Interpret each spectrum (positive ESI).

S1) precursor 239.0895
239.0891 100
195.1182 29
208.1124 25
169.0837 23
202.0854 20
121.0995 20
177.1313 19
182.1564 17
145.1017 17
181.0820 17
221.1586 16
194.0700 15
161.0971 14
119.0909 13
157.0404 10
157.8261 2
Tentative composition C10H16NaO5+. This ion alone may not settle the call. RT = 207 s

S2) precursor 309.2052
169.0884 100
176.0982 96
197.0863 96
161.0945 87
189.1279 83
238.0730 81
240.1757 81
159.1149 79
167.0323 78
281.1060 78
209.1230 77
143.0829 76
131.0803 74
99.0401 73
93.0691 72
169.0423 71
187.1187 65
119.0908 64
Tentative composition C18H29O4+. This scan alone may not settle the call. Much of the strong signal is not assigned to this ion. RT = 211 s

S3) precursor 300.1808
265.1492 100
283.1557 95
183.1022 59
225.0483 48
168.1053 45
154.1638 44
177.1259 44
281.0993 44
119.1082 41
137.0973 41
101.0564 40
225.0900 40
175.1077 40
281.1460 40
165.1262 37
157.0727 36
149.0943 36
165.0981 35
Tentative composition C15H26NO5+. Much of the strong signal is not assigned to this ion. RT = 211 s

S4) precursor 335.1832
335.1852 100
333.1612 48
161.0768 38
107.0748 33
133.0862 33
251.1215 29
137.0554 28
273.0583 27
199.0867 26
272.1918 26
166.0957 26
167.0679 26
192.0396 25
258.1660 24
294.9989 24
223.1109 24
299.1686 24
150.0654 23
Small ions: 133.0862 C6H13O3+. Often a marker: 133.0862 (polyethylene glycol unit); isomers are possible. No formula scored well. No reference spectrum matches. RT = 213 s

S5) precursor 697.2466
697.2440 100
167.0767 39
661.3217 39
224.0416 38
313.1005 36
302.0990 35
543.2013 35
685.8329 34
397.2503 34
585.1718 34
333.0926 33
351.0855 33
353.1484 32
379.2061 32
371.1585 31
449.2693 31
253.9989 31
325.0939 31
Tentative composition C34H42NaO14+. This ion alone may not settle the call. RT = 218 s

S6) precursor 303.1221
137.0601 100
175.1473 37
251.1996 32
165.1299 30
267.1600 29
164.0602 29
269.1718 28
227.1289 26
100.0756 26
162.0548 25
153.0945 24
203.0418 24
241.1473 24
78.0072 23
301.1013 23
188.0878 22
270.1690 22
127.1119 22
Tentative composition C17H19O5+. This scan alone may not settle the call. Much of the strong signal is not assigned to this ion. RT = 218 s

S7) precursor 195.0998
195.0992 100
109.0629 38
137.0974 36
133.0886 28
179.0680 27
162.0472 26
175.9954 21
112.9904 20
Composition C9H16NaO3+; not identified further. This ion alone may not settle the call. RT = 231 s

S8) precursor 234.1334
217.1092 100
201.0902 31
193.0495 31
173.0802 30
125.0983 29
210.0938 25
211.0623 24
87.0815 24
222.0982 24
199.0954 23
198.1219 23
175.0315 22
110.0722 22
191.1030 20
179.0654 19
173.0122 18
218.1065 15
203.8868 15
Losses from the precursor: H2O + NH3 to 199.0954. Composition C10H20NO5+; not identified further. This scan alone may not settle the call. Much of the strong signal is not assigned to this ion. RT = 233 s

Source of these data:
Sample origin: Homo sapiens
Instrument: maXis
Method: C18 reverse phase, ESI positive, maXis
Extract: ethanol-water (1:1)
Clinical group: healthy
Material: skin swab
Dataset: Metabolites of psoriasis vs healthy skin Pilot study
